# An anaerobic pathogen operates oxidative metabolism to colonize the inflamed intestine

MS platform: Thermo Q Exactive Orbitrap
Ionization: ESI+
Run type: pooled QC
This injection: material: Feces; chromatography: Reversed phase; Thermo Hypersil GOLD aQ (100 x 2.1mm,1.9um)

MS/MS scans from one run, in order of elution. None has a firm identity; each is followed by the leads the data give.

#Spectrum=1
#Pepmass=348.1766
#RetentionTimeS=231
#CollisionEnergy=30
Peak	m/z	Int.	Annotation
1	330.1665	9	C14H24N3O6+
2	247.1112	4
3	229.1187	33	C10H17N2O4+
4	201.1236	100	C9H17N2O3+
5	156.0766	5	C6H10N3O2+
6	155.1182	7	C8H15N2O+
7	141.1032	3
8	120.0658	10	C4H10NO3+
9	110.0712	9	C5H8N3+
10	86.0969	65	C5H12N+
11	84.0813	4	C5H10N+
12	74.0601	5	C3H8NO+
13	70.0652	11	C4H8N+
14	60.0446	4	C2H6NO+
Call: Tentatively Ile-Asp-Thr, CCC(C)C(N)C(=O)NC(CC(=O)O)C(=O)NC(C(=O)O)C(C)O or a related isomer (C14H25N3O7, [M+H]+). Class: Polypeptides. Confidence 0.51.
Chance of each structure for C14H25N3O7 [M+H]+: 0.20 Ile-Asp-Thr, CCC(C)C(N)C(=O)NC(CC(=O)O)C(=O)NC(C(=O)O)C(C)O | 0.05 Leu-Asp-Thr, CC(C)CC(N)C(=O)NC(CC(=O)O)C(=O)NC(C(=O)O)C(C)O | 0.75 other

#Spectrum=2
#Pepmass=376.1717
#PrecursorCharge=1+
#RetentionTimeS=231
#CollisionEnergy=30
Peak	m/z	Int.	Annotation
1	376.1717	14	precursor
2	358.1610	5	C15H24N3O7+
3	261.1446	3
4	229.1186	44	C10H17N2O4+
5	201.1236	100	C9H17N2O3+
6	184.0969	6	C9H14NO3+
7	183.1130	6	C9H15N2O2+
8	155.1182	8	C8H15N2O+
9	148.0606	39	C5H10NO4+
10	130.0501	8	C5H8NO3+
11	102.0552	5	C4H8NO2+
12	86.0969	72	C5H12N+
13	84.0449	4	C4H6NO+
14	74.0236	2
Call: Tentatively Asp-Leu-Glu, CC(C)CC(NC(=O)C(N)CC(=O)O)C(=O)NC(CCC(=O)O)C(=O)O or a related isomer (C15H25N3O8, [M+H]+). Confidence 0.52.
Chance of each structure for C15H25N3O8 [M+H]+: 0.11 Asp-Ile-Glu, CCC(C)C(NC(=O)C(N)CC(=O)O)C(=O)NC(CCC(=O)O)C(=O)O | 0.09 Asp-Leu-Glu, CC(C)CC(NC(=O)C(N)CC(=O)O)C(=O)NC(CCC(=O)O)C(=O)O | 0.04 CC(C)CC(NC(=O)CC(N)C(=O)O)C(=O)NC(CCC(=O)O)C(=O)O (in silico) | 0.76 other

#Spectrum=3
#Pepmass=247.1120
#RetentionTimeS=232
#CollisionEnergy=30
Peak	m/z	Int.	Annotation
1	229.1193	4
2	201.1236	100	C9H17N2O3+
3	183.1131	2
4	155.1181	13	C8H15N2O+
5	133.0609	2
6	132.1021	29	C6H14NO2+
7	116.0706	10	C5H10NO2+
8	104.0531	6	C4H10NS+
9	88.0399	3
10	86.0970	81	C5H12N+
11	74.0237	16	C2H4NO2+
12	70.0289	21	C3H4NO+
13	69.0701	4
14	56.0498	3
Call: Ion formula probably C10H19N2O3S+. Class: Carboxylic acids and derivatives. Confidence 0.68. The spectrum may be mixed.
Chance of each structure for C10H18N2O3S [M+H]+: 0.24 Prolyl-Methionine, CSCCC(NC(=O)C1CCCN1)C(=O)O | 0.76 other

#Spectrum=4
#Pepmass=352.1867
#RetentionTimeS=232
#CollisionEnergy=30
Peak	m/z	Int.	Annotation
1	263.1392	39	C14H19N2O3+
2	253.1180	26	C12H17N2O4+
3	235.1443	68	C13H19N2O2+
4	136.0759	100	C8H10NO+
5	130.0867	7	C6H12NO2+
6	129.1022	19	C6H13N2O+
7	116.0707	7	C5H10NO2+
8	86.0970	32	C5H12N+
9	84.0813	35	C5H10N+
10	84.0451	24	C4H6NO+
11	74.0603	8	C3H8NO+
12	72.0808	58	C4H10N+
13	70.0651	19	C4H8N+
14	56.0500	7	C3H6N+
Call: Tentatively Tyr-Val-Ala, CC(NC(=O)C(NC(=O)C(N)Cc1ccc(O)cc1)C(C)C)C(=O)O or a related isomer (C17H25N3O5, [M+H]+). Confidence 0.52. The spectrum may be mixed.
Chance of each structure for C17H25N3O5 [M+H]+: 0.13 Tyr-Val-Ala, CC(NC(=O)C(NC(=O)C(N)Cc1ccc(O)cc1)C(C)C)C(=O)O | 0.12 Tyr-Ala-Val, CC(NC(=O)C(N)Cc1ccc(O)cc1)C(=O)NC(C(=O)O)C(C)C | 0.03 Val-Tyr-Ala, CC(NC(=O)C(Cc1ccc(O)cc1)NC(=O)C(N)C(C)C)C(=O)O | 0.72 other

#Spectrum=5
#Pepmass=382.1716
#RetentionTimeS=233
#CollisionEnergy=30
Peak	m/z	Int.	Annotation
1	364.1974	10
2	265.1187	22
3	220.1182	100	C9H18NO5+
4	202.1075	13	C9H16NO4+
5	184.0977	8	C9H14NO3+
6	156.0775	10
7	146.0607	8	C9H8NO+
8	136.0760	16	C8H10NO+
9	110.0712	6
10	102.0551	6	C4H8NO2+
11	90.0554	29	C3H8NO2+
12	86.0967	9	C5H12N+
13	84.0813	9	C5H10N+
14	70.0651	11	C4H8N+
Call: Tentatively CC(C)(COC1OC(CO)C(O)C(O)C1O)C(O)C(=O)NCCC(=O)O or a related isomer (C15H27NO10, [M+H]+). Confidence 0.50.

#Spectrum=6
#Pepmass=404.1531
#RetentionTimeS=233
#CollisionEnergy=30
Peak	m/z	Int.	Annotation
1	404.1514	100	precursor
2	287.1098	7	C11H20NaO7+
3	242.0997	4	C9H17NNaO5+
4	234.1077	4
5	156.0768	4
6	143.1176	6
7	129.1024	4
8	120.0805	11	C8H10N+
9	116.0706	4	C5H10NO2+
10	87.0553	6
11	86.0969	14	C5H12N+
12	84.0814	8	C5H10N+
13	72.0805	5	C4H10N+
14	70.0652	9	C4H8N+
Call: C15H27NNaO10+; most likely C15H27NO10 as [M+Na]+. No structure assigned. This ion alone may not settle the call. Confidence 0.71.

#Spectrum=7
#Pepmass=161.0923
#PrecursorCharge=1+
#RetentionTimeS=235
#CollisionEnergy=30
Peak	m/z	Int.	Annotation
1	138.0341	3
2	137.9870	12
3	132.9686	2
4	119.9601	4
5	118.0863	26	C5H12NO2+
6	115.0865	14	C5H11N2O+
7	114.9710	3
8	101.9503	9
9	78.9500	3
10	72.0808	100	C4H10N+
11	55.0545	3
Call: Tentatively N-carbamoyl-valine, CC(C)C(NC(N)=O)C(=O)O (C6H12N2O3, [M+H]+). This spectrum alone may not be enough to confirm it. Confidence 0.51.
Chance of each structure for C6H12N2O3 [M+H]+: 0.51 N-carbamoyl-valine, CC(C)C(NC(N)=O)C(=O)O | 0.49 other

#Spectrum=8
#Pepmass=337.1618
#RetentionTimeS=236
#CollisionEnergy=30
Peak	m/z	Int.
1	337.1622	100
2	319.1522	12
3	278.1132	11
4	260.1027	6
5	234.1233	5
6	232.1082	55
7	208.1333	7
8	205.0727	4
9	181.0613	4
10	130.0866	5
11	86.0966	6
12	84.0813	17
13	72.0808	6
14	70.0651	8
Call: Mass differences fit H2O to 319.1522. By mass alone: 130.0866 C6H12NO2+, 86.0966 C5H12N+, 84.0813 C5H10N+, 72.0808 C4H10N+, 70.0651 C4H8N+. Possible markers: 84.0813 (lysine or pipecolate immonium).

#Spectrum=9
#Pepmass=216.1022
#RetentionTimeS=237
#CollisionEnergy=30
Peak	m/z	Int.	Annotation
1	216.1026	42	precursor
2	198.0762	27
3	170.0813	4
4	162.1075	3
5	121.0648	100	C8H9O+
6	116.0710	3
7	96.0447	27	C5H6NO+
8	93.0702	2
9	70.0651	6	C4H8N+
Call: C13H14NO2+; most likely C13H13NO2 as [M+H]+. No structure assigned. Confidence 0.77.
Chance of each structure for C13H14NO2 [M]+: 0.19 Oc1ccc(CC[n+]2cccc(O)c2)cc1 (in silico) | 0.81 other

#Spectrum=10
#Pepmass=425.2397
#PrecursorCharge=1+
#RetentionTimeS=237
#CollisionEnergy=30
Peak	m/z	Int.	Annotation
1	425.2402	100	precursor
2	383.2294	8	C18H31N4O5+
3	381.2495	4	C19H33N4O4+
4	379.2355	2	C19H31N4O4+
5	339.2415	2	C19H33NO4+•
6	338.2075	6	C17H28N3O4+
7	337.2213	3
8	294.2169	2
9	269.1504	2	C13H21N2O4+
10	254.1499	6	C12H20N3O3+
11	210.1601	4	C11H20N3O+
12	86.0971	3	C5H12N+
13	84.0814	5	C5H10N+
14	70.0651	2	C4H8N+
Call: C20H33N4O6+; most likely C20H32N4O6 as [M+H]+. No structure assigned. Class: Carboxylic acids and derivatives. Confidence 0.84.

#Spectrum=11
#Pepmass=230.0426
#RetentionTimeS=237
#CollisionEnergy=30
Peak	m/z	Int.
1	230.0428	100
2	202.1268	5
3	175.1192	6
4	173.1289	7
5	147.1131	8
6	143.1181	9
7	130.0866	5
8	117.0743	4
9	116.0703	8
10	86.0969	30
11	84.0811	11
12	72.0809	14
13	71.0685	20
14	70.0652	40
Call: The ion is C10H9NNaO4+. This ion alone may not settle the call.

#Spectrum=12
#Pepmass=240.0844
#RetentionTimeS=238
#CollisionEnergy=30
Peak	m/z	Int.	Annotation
1	240.0845	100	precursor
2	223.0804	2
3	208.2612	5
4	208.2418	2
5	194.0816	3
6	170.0428	4	C5H9NNaO4+
7	165.0550	4	C9H9O3+
8	145.0502	3	C6H9O4+
9	129.1022	4
10	123.0440	8	C7H7O2+
11	86.0968	4	C5H12N+
12	84.0812	7	C5H10N+
13	76.0395	4	C2H6NO2+
14	70.0652	3	C4H8N+
Call: Likely 2-(butanoylamino)pentanedioic acid, CCCC(=O)NC(CCC(=O)O)C(=O)O or a close isomer (C9H15NO5, [M+Na]+). Class: Carboxylic acids and derivatives. Confidence 0.74.
Chance of each structure for C9H15NO5 [M+Na]+: 0.32 2-(butanoylamino)pentanedioic acid, CCCC(=O)NC(CCC(=O)O)C(=O)O | 0.68 other

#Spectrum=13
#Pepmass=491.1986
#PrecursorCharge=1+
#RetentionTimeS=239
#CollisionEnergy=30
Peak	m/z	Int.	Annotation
1	491.1932	10	precursor
2	344.1452	21	C14H22N3O7+
3	316.1501	15	C13H22N3O6+
4	261.1445	33	C11H21N2O5+
5	231.0613	25	C8H11N2O6+
6	203.0662	6	C7H11N2O5+
7	201.1229	8	C9H17N2O3+
8	185.0558	11	C7H9N2O4+
9	158.0448	9	C6H8NO4+
10	148.0606	11	C5H10NO4+
11	130.0498	5	C5H8NO3+
12	88.0398	6	C3H6NO2+
13	86.0969	100	C5H12N+
14	70.0287	5	C3H4NO+
Call: C19H31N4O11+; most likely C19H30N4O11 as [M+H]+. No structure assigned. Confidence 0.82.
Chance of each structure for C19H30N4O11 [M+H]+: 0.07 CC(C)CC(NC(=O)C(CC(=O)O)NC(=O)C(N)CC(=O)O)C(=O)NC(CCC(=O)O)C(=O)O (in silico) | 0.03 Asp-Leu-Glu-Asp, CC(C)CC(NC(=O)C(N)CC(=O)O)C(=O)NC(CCC(=O)O)C(=O)NC(CC(=O)O)C(=O)O | 0.90 other

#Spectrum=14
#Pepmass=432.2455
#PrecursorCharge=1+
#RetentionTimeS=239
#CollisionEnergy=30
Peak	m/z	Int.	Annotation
1	432.2463	100	precursor
2	387.2244	19	C17H31N4O6+
3	319.1613	5	C12H23N4O6+
4	317.1828	7	C13H25N4O5+
5	301.1504	13	C12H21N4O5+
6	271.1772	4	C12H23N4O3+
7	226.1306	5	C9H16N5O2+
8	186.0881	4	C7H12N3O3+
9	116.0707	3	C5H10NO2+
10	86.0970	9	C5H12N+
11	84.0813	5	C5H10N+
12	84.0448	3	C4H6NO+
13	72.0809	6	C4H10N+
14	70.0652	7	C4H8N+
Call: Ion formula probably C18H34N5O7+. Confidence 0.77.

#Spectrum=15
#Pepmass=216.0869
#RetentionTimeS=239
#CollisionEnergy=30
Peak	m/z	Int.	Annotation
1	216.0856	7	precursor
2	198.0764	100	C9H12NO4+
3	170.0812	15	C8H12NO3+
4	162.1078	11
5	129.1024	3
6	124.0761	4
7	121.0649	34	C8H9O+
8	116.0711	11	C5H10NO2+ (piece *N1CCCC1C(=O)O)
9	101.0235	9	C4H5O3+ (piece *C(=O)CCC(=O)O)
10	96.0447	9	C5H6NO+
11	86.0966	5	C5H12N+
12	84.0814	4	C5H10N+
13	72.0810	4
14	70.0652	24	C4H8N+ pyrrolinium (proline/pyrrolidine immonium)
Call: Likely Succinyl-L-proline, O=C(O)CCC(=O)N1CCCC1C(=O)O (C9H13NO5, [M+H]+). Class: Carboxylic acids and derivatives. Confidence 0.76. The spectrum may be mixed.
Chance of each structure for C9H13NO5 [M+H]+: 0.76 Succinyl-L-proline, O=C(O)CCC(=O)N1CCCC1C(=O)O | 0.24 other

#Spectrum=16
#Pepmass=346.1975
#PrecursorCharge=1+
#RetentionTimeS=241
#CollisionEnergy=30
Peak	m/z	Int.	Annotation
1	301.1414	5
2	247.1294	19	C10H19N2O5+
3	213.1599	82	C11H21N2O2+
4	201.0874	7	C8H13N2O4+
5	185.1650	84	C10H21N2O+
6	129.1021	10	C6H13N2O+
7	120.0807	6	C8H10N+
8	116.0707	7	C5H10NO2+
9	110.0708	5	C5H8N3+
10	86.0969	100	C5H12N+
11	84.0814	24	C5H10N+
12	72.0809	83	C4H10N+
13	70.0652	23	C4H8N+
14	55.0545	5	C4H7+
Call: C15H28N3O6+; most likely C15H27N3O6 as [M+H]+. No structure assigned. Class: Polypeptides. Confidence 0.96.
Chance of each structure for C15H27N3O6 [M+H]+: 0.11 Val-Leu-Asp, CC(C)CC(NC(=O)C(N)C(C)C)C(=O)NC(CC(=O)O)C(=O)O | 0.05 Val-Ile-Asp, CCC(C)C(NC(=O)C(N)C(C)C)C(=O)NC(CC(=O)O)C(=O)O | 0.03 Leu-Val-Asp, CC(C)CC(N)C(=O)NC(C(=O)NC(CC(=O)O)C(=O)O)C(C)C | 0.81 other

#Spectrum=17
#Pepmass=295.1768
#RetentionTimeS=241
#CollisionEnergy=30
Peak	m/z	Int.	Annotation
1	295.1765	100	precursor
2	277.1662	15	C14H21N4O2+
3	261.1234	4
4	218.1176	11	C13H16NO2+
5	206.1182	4	C12H16NO2+
6	205.1339	2	C12H17N2O+
7	129.1134	3	C5H13N4+
8	113.0710	10	C5H9N2O+
9	112.0869	8	C5H10N3+
10	107.0491	7	C7H7O+
11	86.0966	2	C5H12N+
12	84.0813	4	C5H10N+
13	72.0807	2	C4H10N+
14	70.0652	30	C4H8N+
Call: Ion formula probably C14H23N4O3+. This spectrum alone may not be enough to confirm it. Confidence 0.56.

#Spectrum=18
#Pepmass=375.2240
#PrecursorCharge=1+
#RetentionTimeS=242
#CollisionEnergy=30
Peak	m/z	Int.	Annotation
1	375.2242	100	precursor
2	358.1995	5
3	262.1402	4	C10H20N3O5+
4	244.1306	4
5	227.1032	2
6	226.1188	4	C10H16N3O3+
7	209.0928	3
8	201.1234	3	C9H17N2O3+
9	129.1023	36	C6H13N2O+
10	101.1076	7	C5H13N2+
11	86.0970	10	C5H12N+
12	84.0813	84	C5H10N+
13	70.0652	4	C4H8N+
14	56.0499	2
Call: C16H31N4O6+; most likely C16H30N4O6 as [M+H]+. No structure assigned. Confidence 0.96.
Chance of each structure for C16H30N4O6 [M+H]+: 0.24 isoleucylaspartyllysine, CCC(C)C(N)C(=O)NC(CC(=O)O)C(=O)NC(CCCCN)C(=O)O | 0.07 leucylaspartyllysine, CC(C)CC(N)C(=O)NC(CC(=O)O)C(=O)NC(CCCCN)C(=O)O | 0.69 other

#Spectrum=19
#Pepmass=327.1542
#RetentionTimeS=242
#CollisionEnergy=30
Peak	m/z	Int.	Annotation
1	327.1552	100	precursor
2	285.1455	2	C13H21N2O5+
3	260.1971	3
4	156.0656	12	C7H10NO3+
5	147.1128	4	C6H15N2O2+
6	136.0758	13	C8H10NO+
7	130.0865	8	C6H12NO2+
8	129.1024	4	C6H13N2O+
9	126.0916	3	C7H12NO+
10	120.0809	3	C8H10N+
11	110.0964	2	C7H12N+
12	86.0969	7	C5H12N+
13	84.0813	18	C5H10N+
14	70.0652	4	C4H8N+
Call: Ion formula probably C15H23N2O6+. Confidence 0.60.

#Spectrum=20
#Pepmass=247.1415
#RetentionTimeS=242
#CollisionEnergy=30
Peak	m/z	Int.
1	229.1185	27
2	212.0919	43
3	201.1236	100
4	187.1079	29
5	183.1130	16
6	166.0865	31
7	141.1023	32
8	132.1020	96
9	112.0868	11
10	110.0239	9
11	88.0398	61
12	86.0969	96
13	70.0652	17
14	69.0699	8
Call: By mass alone: 166.0865 C9H12NO2+, 141.1023 C7H13N2O+, 132.1020 C6H14NO2+, 112.0868 C5H10N3+, 110.0239 C5H4NO2+, 88.0398 C3H6NO2+, 86.0969 C5H12N+, 70.0652 C4H8N+, 69.0699 C5H9+. Possible markers: 86.0969 (leucine or isoleucine immonium), 70.0652 (proline immonium). The spectrum may be mixed.

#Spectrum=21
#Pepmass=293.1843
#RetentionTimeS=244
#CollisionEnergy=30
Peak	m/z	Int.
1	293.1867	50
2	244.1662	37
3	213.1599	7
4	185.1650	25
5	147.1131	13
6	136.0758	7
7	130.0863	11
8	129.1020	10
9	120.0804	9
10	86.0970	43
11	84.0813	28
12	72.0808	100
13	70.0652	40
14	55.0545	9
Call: By mass alone: 147.1131 C6H15N2O2+, 136.0758 C8H10NO+, 130.0863 C6H12NO2+, 129.1020 C6H13N2O+, 120.0804 C8H10N+, 86.0970 C5H12N+, 84.0813 C5H10N+, 72.0808 C4H10N+, 70.0652 C4H8N+, 55.0545 C4H7+. Possible markers: 86.0970 (leucine or isoleucine immonium), 84.0813 (lysine or pipecolate immonium), 70.0652 (proline immonium).

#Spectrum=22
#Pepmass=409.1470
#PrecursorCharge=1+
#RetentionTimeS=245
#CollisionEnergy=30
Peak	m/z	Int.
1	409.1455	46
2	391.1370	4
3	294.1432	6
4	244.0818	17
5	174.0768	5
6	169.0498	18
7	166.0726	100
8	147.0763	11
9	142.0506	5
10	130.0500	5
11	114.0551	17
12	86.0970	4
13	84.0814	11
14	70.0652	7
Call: Candidate ion formulas, none certain: C16H21N6O7+ 0.63. If right, neutral C16H20N6O7, [M+H]+. Assuming C16H21N6O7+: main product ions: 391.1370 C16H19N6O6+, 244.0818 C10H14NO6+, 169.0498 C8H9O4+, 166.0726 C6H8N5O+, 147.0763 C5H11N2O3+, 142.0506 C6H8NO3+, 130.0500 C5H8NO3+, 114.0551 C5H8NO2+, 86.0970 C5H12N+, 84.0814 C5H10N+, 70.0652 C4H8N+.

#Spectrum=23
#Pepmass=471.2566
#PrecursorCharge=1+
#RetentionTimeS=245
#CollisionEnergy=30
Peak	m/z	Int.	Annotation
1	471.2590	68	precursor
2	354.1775	72	C15H24N5O5+
3	326.1837	11
4	283.1405	35	C12H19N4O4+
5	226.1195	18	C10H16N3O3+
6	172.1083	12	C7H14N3O2+
7	155.0815	32	C7H11N2O2+
8	127.0868	55	C6H11N2O+
9	118.0862	15	C5H12NO2+
10	101.0711	100	C4H9N2O+
11	84.0813	11	C5H10N+
12	84.0449	28	C4H6NO+
13	72.0807	17	C4H10N+
14	70.0652	66	C4H8N+
Call: C20H35N6O7+; most likely C20H34N6O7 as [M+H]+. No structure assigned. Class: Polypeptides. Confidence 0.82.
Chance of each structure for C20H34N6O7 [M+H]+: 0.12 CC(NC(=O)C(CCC(N)=O)NC(=O)C1CCCN1C(=O)CN)C(=O)NC(C(=O)O)C(C)C (in silico) | 0.88 other

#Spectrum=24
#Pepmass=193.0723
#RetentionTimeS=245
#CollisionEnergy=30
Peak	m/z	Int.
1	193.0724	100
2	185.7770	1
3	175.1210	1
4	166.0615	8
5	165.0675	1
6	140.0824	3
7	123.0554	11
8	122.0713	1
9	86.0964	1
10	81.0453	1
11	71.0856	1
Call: Ion formula probably C7H14NO3S+. The selected precursor is its M+1 isotope peak.

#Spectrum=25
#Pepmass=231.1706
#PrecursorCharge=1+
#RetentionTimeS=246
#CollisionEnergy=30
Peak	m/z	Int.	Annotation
1	231.1706	14	precursor
2	185.1651	2
3	86.0969	100	C5H12N+
4	69.0700	3
Call: Tentatively H-Ile-Val-OH, CCC(C)C(N)C(=O)NC(C(=O)O)C(C)C or a related isomer (C11H22N2O3, [M+H]+). Class: Carboxylic acids and derivatives. Confidence 0.58.
Chance of each structure for C11H22N2O3 [M+H]+: 0.26 H-Ile-Val-OH, CCC(C)C(N)C(=O)NC(C(=O)O)C(C)C | 0.06 Leucylvaline, CC(C)CC(N)C(=O)NC(C(=O)O)C(C)C | 0.68 other

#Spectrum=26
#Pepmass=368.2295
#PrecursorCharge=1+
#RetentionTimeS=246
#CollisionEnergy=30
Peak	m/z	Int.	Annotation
1	368.2294	92	precursor
2	332.2075	2
3	255.1458	6	C11H19N4O3+
4	237.1348	100	C11H17N4O2+
5	231.1706	7	C11H23N2O3+
6	209.1399	73	C10H17N4O+
7	192.1129	5	C10H14N3O+
8	164.1184	24	C9H14N3+
9	138.0665	9	C6H8N3O+
10	110.0713	98	C5H8N3+
11	86.0968	3
12	84.0814	3
13	72.0809	10	C4H10N+
14	70.0652	3
Call: C17H30N5O4+; most likely C17H29N5O4 as [M+H]+. No structure assigned. Confidence 0.98.
Chance of each structure for C17H29N5O4 [M+H]+: 0.17 CCC(C)C(NC(=O)C(NC(=O)C(N)Cc1cnc[nH]1)C(C)C)C(=O)O | 0.06 CC(C)CC(NC(=O)C(NC(=O)C(N)Cc1cnc[nH]1)C(C)C)C(=O)O | 0.77 other

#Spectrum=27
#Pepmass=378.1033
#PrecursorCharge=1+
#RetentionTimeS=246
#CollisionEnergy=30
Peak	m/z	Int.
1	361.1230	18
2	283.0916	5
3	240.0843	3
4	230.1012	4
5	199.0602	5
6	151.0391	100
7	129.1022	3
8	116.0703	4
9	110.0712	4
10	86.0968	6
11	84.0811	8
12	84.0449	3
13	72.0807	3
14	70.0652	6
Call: By mass alone: 86.0968 C5H12N+, 84.0811 C5H10N+, 70.0652 C4H8N+.

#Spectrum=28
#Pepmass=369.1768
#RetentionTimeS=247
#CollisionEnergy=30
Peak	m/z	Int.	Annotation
1	369.1750	19	precursor
2	351.1644	11
3	323.1716	33	C15H23N4O4+
4	252.0983	68	C11H14N3O4+
5	238.1377	14
6	237.1350	8	C11H17N4O2+
7	224.1033	100	C10H14N3O3+
8	210.1431	9
9	209.1398	5	C10H17N4O+
10	127.0503	20	C5H7N2O2+
11	110.0714	15	C5H8N3+
12	84.0814	9	C5H10N+
13	72.0807	6	C4H10N+
14	70.0652	93	C4H8N+
Call: C16H25N4O6+; most likely C16H24N4O6 as [M+H]+. No structure assigned. Class: Carboxylic acids and derivatives. Confidence 0.87.

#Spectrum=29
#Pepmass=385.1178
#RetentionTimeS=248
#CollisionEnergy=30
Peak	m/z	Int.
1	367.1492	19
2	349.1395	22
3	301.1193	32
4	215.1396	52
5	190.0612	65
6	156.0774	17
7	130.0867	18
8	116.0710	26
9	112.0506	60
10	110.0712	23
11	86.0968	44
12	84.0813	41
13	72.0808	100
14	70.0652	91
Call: By mass alone: 156.0774 C6H10N3O2+, 130.0867 C6H12NO2+, 116.0710 C5H10NO2+, 112.0506 C4H6N3O+, 110.0712 C5H8N3+, 86.0968 C5H12N+, 84.0813 C5H10N+, 72.0808 C4H10N+, 70.0652 C4H8N+. Possible markers: 110.0712 (histidine immonium), 86.0968 (leucine or isoleucine immonium), 84.0813 (lysine or pipecolate immonium). Candidate ion formulas, none certain: C15H21N4O6S+ 0.42; C18H18ClN6O2+ 0.20.
